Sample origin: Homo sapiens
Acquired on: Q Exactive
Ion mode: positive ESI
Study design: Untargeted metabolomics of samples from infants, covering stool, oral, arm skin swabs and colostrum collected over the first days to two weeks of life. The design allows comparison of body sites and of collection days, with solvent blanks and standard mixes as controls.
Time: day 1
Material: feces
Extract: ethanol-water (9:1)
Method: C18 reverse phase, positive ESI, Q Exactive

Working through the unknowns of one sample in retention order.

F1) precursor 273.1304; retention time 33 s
(99.044 0.014); (100.076 0.023); (104.107 0.025); (115.037 0.366) [C3H8NaO3+]; (116.040 0.015); (127.087 0.020); (130.087 0.025); (181.084 0.038) [C8H14NaO3+ (C3H8O3 lost)]; (197.093 0.033); (273.131 1.000) [C11H22NaO6+ precursor]
ID: Ion formula probably C11H22NaO6+. Confidence 0.69.

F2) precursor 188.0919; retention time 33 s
(71.049 0.118) [C4H7O+]; (81.070 0.131) [C6H9+]; (87.044 0.161) [C4H7O2+]; (90.055 0.157) [C3H8NO2+ (C5H6O2 lost)]; (95.049 0.081) [C6H7O+ (C2H7NO3 lost)]; (99.044 1.000) [C5H7O2+ (C3H7NO2 lost)]; (113.060 0.067) [C6H9O2+ (C2H5NO2 lost)]; (115.039 0.125) [C5H7O3+ (C3H7NO lost)]; (125.060 0.205) [C7H9O2+ (CH5NO2 lost)]; (164.985 0.139)
ID: [M+H]+ of C8H13NO4; best candidate, uncertain: 2-(4-oxopentanoylamino)propanoic acid, CC(=O)CCC(=O)NC(C)C(=O)O. Confidence 0.58.
Structure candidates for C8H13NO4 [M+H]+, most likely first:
  2-(4-oxopentanoylamino)propanoic acid, CC(=O)CCC(=O)NC(C)C(=O)O: 0.58
  none of these: 0.42

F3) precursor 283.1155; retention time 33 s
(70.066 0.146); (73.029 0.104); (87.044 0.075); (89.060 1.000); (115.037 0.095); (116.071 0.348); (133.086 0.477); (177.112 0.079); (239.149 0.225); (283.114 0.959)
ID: By mass alone: 116.071 C5H10NO2+, 89.060 C4H9O2+, 87.044 C4H7O2+, 73.029 C3H5O2+, 70.066 C4H8N+. Often a marker: 89.060 (polyethylene glycol unit); isomers are possible.

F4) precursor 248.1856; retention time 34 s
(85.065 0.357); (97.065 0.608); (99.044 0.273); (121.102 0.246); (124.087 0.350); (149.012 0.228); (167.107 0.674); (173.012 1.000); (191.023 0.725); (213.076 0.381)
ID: Composition C12H26NO4+; not identified further. A better scan would help confirm this.

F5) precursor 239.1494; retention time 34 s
(59.050 0.102) [C3H7O+]; (73.029 0.085) [C3H5O2+]; (87.044 0.065) [C4H7O2+]; (89.060 1.000) [C4H9O2+ (piece *CCOCCO)]; (105.034 0.204) [C7H5O+]; (107.070 0.066) [C4H11O3+ (piece *OCCOCCO)]; (133.086 0.461) [C6H13O3+ (piece *CCOCCOCCO)]; (163.076 0.191); (177.112 0.077) [C8H17O4+ (piece *CCOCCOCCOCCO)]; (195.123 0.943) [C8H19O5+ (C2H4O lost)]
ID: Likely pentaethylene glycol, OCCOCCOCCOCCOCCO (C10H22O6, [M+H]+). Likely class: Organooxygen compounds. Confidence 0.83.
Structure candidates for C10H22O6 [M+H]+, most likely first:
  pentaethylene glycol, OCCOCCOCCOCCOCCO: 0.83
  none of these: 0.17

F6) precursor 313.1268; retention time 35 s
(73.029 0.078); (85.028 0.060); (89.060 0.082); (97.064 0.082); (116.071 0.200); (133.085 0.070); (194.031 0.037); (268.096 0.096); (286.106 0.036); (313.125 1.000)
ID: By mass alone: 116.071 C5H10NO2+, 89.060 C4H9O2+, 85.028 C4H5O2+, 73.029 C3H5O2+. Often a marker: 89.060 (polyethylene glycol unit); isomers are possible.

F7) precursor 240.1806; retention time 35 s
(89.060 0.696) [C4H9O2+]; (90.063 0.039); (105.034 0.063); (107.070 0.055) [C4H11O3+ (piece *OCCOCCO)]; (133.086 0.352); (151.097 0.053) [C6H15O4+ (piece *OCCOCCOCCO)]; (163.076 0.050); (177.112 0.071) [C8H17O4+ (C2H9NO lost)]; (195.123 1.000) [C8H19O5+ (C2H7N lost)]; (196.126 0.099)
ID: Likely 3,6,9,12-Tetraoxatetradecan-1-ol, CCOCCOCCOCCOCCO (C10H22O5, [M+NH4]+). Confidence 0.73.
Structure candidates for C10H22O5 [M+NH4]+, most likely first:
  3,6,9,12-Tetraoxatetradecan-1-ol, CCOCCOCCOCCOCCO: 0.73
  none of these: 0.27

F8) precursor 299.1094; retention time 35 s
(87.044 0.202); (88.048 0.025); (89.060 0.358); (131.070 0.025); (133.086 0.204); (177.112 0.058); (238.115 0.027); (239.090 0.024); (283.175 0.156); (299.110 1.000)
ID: By mass alone: 89.060 C4H9O2+, 87.044 C4H7O2+. Often a marker: 89.060 (polyethylene glycol unit); isomers are possible. Ranked ion formulas (unconfirmed): C12H20NaO7+ 0.22; C9H19N2O9+ 0.11.

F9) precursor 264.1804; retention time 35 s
(87.044 0.670) [C4H7O2+]; (95.049 0.468) [C6H7O+]; (122.071 0.434); (151.075 0.439) [C9H11O2+]; (155.071 0.505); (165.091 0.585) [C10H13O2+ (C2H13NO3 lost)]; (183.102 0.682) [C10H15O3+ (C2H11NO2 lost)]; (193.086 0.549); (211.097 1.000); (229.107 0.697)
ID: Ion formula probably C12H26NO5+. Another ion of the same compound would help confirm this. Confidence 0.83.

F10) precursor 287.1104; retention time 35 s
(97.065 0.080) [C6H9O+]; (99.044 0.056) [C5H7O2+]; (104.107 0.158); (112.039 0.082); (201.044 0.057); (227.089 0.079) [C9H16NaO5+ (C2H4O2 lost)]; (231.017 0.057); (255.084 0.037) [C10H16NaO6+ (CH4O lost)]; (269.099 0.125) [C11H18NaO6+ (H2O lost)]; (287.110 1.000) [C11H20NaO7+ precursor]
ID: Ion formula probably C11H20NaO7+. Confidence 0.60.

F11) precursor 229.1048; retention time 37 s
(85.028 0.011) [C4H5O2+]; (115.037 0.239) [C3H8NaO3+]; (116.040 0.009); (137.058 0.017) [C6H10NaO2+ (C3H8O3 lost)]; (209.060 0.007); (229.105 1.000) [C9H18NaO5+ precursor]
ID: Ion formula probably C9H18NaO5+. Confidence 0.71.

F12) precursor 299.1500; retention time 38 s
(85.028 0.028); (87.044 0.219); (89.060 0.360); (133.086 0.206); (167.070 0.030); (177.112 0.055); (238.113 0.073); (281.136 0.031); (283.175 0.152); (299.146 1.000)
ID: Ranked ion formulas (unconfirmed): C15H23O6+ 0.62. The first would be C15H22O6 as [M+H]+. If C15H23O6+: fragments: 177.112 C8H17O4+, 167.070 C9H11O3+, 133.086 C6H13O3+, 89.060 C4H9O2+, 87.044 C4H7O2+, 85.028 C4H5O2+.

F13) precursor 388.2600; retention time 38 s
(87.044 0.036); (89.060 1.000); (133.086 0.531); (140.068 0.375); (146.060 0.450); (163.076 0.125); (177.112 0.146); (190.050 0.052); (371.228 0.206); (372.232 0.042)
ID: By mass alone: 89.060 C4H9O2+. Often a marker: 89.060 (polyethylene glycol unit); isomers are possible. Ranked ion formulas (unconfirmed): C20H39NO4P+ 0.16.

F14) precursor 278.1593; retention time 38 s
(95.049 0.375) [C6H7O+]; (123.044 0.782) [C7H7O2+]; (149.023 0.980) [C8H5O3+]; (163.028 0.266); (164.985 0.680); (195.102 0.278) [C11H15O3+ (CH9NO3 lost)]; (207.055 0.270); (225.113 0.320) [C12H17O4+ (2 H2O + NH3 lost)]; (233.070 1.000); (251.080 0.467)
ID: C12H24NO6+; most likely C12H20O6 as [M+NH4]+. No structure assigned. Confidence 0.77.

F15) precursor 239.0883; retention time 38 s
(89.060 0.598) [C4H9O2+]; (105.034 0.058) [C7H5O+]; (107.070 0.053) [C4H11O3+]; (133.086 0.344) [C6H13O3+]; (151.097 0.047) [C6H15O4+ (C4HNaO lost)]; (163.075 0.053) [C10H11O2+ (H5NaO3 lost)]; (177.112 0.071); (179.068 0.132) [C8H12NaO3+ (C2H4O2 lost)]; (195.123 1.000); (239.089 0.262) [C10H16NaO5+ precursor]
ID: Ion formula probably C10H16NaO5+. A better scan would help confirm this. Confidence 0.74.

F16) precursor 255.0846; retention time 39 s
(87.044 0.876) [C4H7O2+]; (89.060 0.695) [C4H9O2+]; (107.086 0.141) [C8H11+]; (133.086 0.371) [C6H13O3+]; (165.089 0.424) [C8H14NaO2+ (C2H2O4 lost)]; (197.081 0.220) [C10H13O4+ (H3NaO2 lost)]; (230.995 0.155); (237.074 0.182) [C10H14NaO5+ (H2O lost)]; (239.149 0.435); (255.084 1.000) [C10H16NaO6+ precursor]
ID: C10H16NaO6+; most likely C10H16O6 as [M+Na]+. No structure assigned. A better scan would help confirm this. Confidence 0.77.

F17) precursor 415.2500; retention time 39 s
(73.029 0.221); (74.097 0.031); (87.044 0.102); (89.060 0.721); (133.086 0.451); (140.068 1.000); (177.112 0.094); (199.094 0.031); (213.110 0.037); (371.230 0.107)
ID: By mass alone: 89.060 C4H9O2+, 87.044 C4H7O2+, 73.029 C3H5O2+. Often a marker: 89.060 (polyethylene glycol unit); isomers are possible.

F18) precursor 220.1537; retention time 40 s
(87.044 0.772) [C4H7O2+]; (90.055 0.388); (95.049 0.205) [C6H7O+]; (121.065 0.268) [C8H9O+ (C2H13NO3 lost)]; (125.060 0.524) [C7H9O2+ (C3H13NO2 lost)]; (139.075 0.420) [C8H11O2+ (C2H11NO2 lost)]; (143.070 0.182) [C7H11O3+ (C3H11NO lost)]; (149.060 0.246); (167.070 0.545); (185.081 1.000)
ID: Ion formula probably C10H22NO4+. A better scan would help confirm this. Confidence 0.84.

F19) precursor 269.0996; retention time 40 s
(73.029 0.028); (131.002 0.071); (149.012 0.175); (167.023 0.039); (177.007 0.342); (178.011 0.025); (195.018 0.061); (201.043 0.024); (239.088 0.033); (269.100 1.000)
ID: Ion formula probably C11H18NaO6+. A better scan would help confirm this.

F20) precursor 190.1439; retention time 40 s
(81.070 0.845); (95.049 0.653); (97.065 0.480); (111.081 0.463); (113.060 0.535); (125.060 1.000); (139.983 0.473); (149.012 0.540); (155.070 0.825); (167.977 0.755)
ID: C9H20NO3+; most likely C9H16O3 as [M+NH4]+. No structure assigned.

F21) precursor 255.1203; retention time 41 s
(87.044 0.367) [C4H7O2+]; (89.060 0.259) [C4H9O2+]; (133.086 0.161) [C6H13O3+]; (165.089 0.154) [C8H14NaO2+ (C3H6O3 lost)]; (175.097 0.048) [C8H15O4+ (C3H5NaO lost)]; (197.081 0.081); (230.995 0.138); (237.074 0.072); (239.149 0.200); (255.121 1.000) [C11H20NaO5+ precursor]
ID: C11H20NaO5+; most likely C11H20O5 as [M+Na]+. No structure assigned. A better scan would help confirm this. Confidence 0.77.

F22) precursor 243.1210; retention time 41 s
(95.049 0.104) [C6H7O+]; (97.065 0.096) [C6H9O+]; (99.044 0.153) [C5H7O2+]; (109.065 0.103) [C7H9O+]; (109.101 0.064) [C8H13+]; (127.076 0.085) [C7H11O2+]; (181.086 0.068); (199.097 0.066); (207.103 0.073); (243.121 1.000) [C10H20NaO5+ precursor]
ID: Ion formula probably C10H20NaO5+. Another ion of the same compound would help confirm this. Confidence 0.72.

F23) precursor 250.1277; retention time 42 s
(81.070 0.112) [C6H9+]; (95.049 0.194) [C6H7O+]; (99.044 0.130) [C5H7O2+]; (107.086 0.503) [C8H11+]; (109.065 0.135) [C7H9O+]; (123.080 0.107) [C8H11O+]; (125.096 1.000) [C8H13O+]; (155.070 0.114) [C8H11O3+ (C2H9NO3 lost)]; (197.081 0.163) [C10H13O4+ (2 H2O + NH3 lost)]; (215.091 0.430) [C10H15O5+ (H2O + NH3 lost)]
ID: Ion formula probably C10H20NO6+. A better scan would help confirm this. Confidence 0.81.

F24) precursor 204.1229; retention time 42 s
(81.070 0.794) [C6H9+]; (97.065 0.680) [C6H9O+]; (121.065 1.000) [C8H9O+ (CH9NO3 lost)]; (125.060 0.909) [C7H9O2+ (C2H9NO2 lost)]; (126.055 0.868); (138.055 0.668); (139.076 0.851) [C8H11O2+ (CH7NO2 lost)]; (149.060 0.753); (167.071 0.998); (185.081 0.752)
ID: Composition C9H18NO4+; not identified further. A better scan would help confirm this. Confidence 0.92.

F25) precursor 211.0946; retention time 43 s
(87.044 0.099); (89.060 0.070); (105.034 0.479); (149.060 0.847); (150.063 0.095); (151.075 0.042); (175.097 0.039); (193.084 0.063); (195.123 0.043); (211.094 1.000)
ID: Ion formula probably C9H16NaO4+. Another ion of the same compound would help confirm this.

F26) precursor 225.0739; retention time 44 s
(73.029 0.034) [C3H5O2+]; (93.070 0.050) [C7H9+]; (95.049 0.054) [C6H7O+]; (97.065 0.051) [C6H9O+]; (109.065 0.035) [C7H9O+]; (121.065 0.048) [C8H9O+]; (165.054 0.109) [C9H9O3+ (H5NaO2 lost)]; (165.091 0.034); (207.100 0.073); (225.074 1.000) [C9H14NaO5+ precursor]
ID: C9H14NaO5+; most likely C9H14O5 as [M+Na]+. No structure assigned. A better scan would help confirm this. Confidence 0.73.

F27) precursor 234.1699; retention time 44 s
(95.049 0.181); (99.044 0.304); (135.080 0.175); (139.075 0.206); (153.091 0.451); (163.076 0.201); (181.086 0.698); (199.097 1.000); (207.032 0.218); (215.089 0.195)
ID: C11H24NO4+; most likely C11H20O4 as [M+NH4]+. No structure assigned. Much of the strong signal is not assigned to this ion.

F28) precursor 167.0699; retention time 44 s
(79.054 0.176) [C6H7+ (C3H4O3 lost)]; (84.960 1.000); (93.070 0.227) [C7H9+ (C2H2O3 lost)]; (102.970 0.194); (105.033 0.281) [C7H5O+ (C2H6O2 lost)]; (107.086 0.175); (109.065 0.193) [C7H9O+ (C2H2O2 lost)]; (121.065 0.349) [C8H9O+ (CH2O2 lost)]; (149.060 0.287) [C9H9O2+ (H2O lost)]; (167.070 0.321) [C9H11O3+ precursor]
ID: C9H11O3+; most likely C9H10O3 as [M+H]+. No structure assigned. Confidence 0.85.
Structure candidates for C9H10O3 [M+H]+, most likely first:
  3-(4-hydroxyphenyl)propionic acid, O=C(O)CCc1ccc(O)cc1: 0.14
  3-phenyllactic acid, O=C(O)C(O)Cc1ccccc1: 0.04
  4-oxatricyclo[5.2.1.02,6]decane-3,5-dione, O=C1OC(=O)C2C3CCC(C3)C12: 0.04
  3-methoxy-1,3-dihydro-2-benzofuran-1-ol, COC1OC(O)c2ccccc21: 0.03
  none of these: 0.75

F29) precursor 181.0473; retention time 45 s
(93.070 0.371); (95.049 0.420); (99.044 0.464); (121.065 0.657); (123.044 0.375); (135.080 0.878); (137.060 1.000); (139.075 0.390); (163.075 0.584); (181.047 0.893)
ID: Composition C7H10NaO4+; not identified further. Another ion of the same compound would help confirm this.

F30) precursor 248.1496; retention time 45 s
(95.050 0.206) [C6H7O+]; (97.065 0.157) [C6H9O+]; (99.044 0.156) [C5H7O2+]; (124.087 0.243); (167.107 0.415) [C10H15O2+ (CH7NO3 lost)]; (195.066 0.188); (195.102 0.249) [C11H15O3+ (2 H2O + NH3 lost)]; (201.043 0.163); (213.076 0.265); (215.089 1.000)
ID: C11H22NO5+; most likely C11H18O5 as [M+NH4]+. No structure assigned. A better scan would help confirm this. Confidence 0.89.
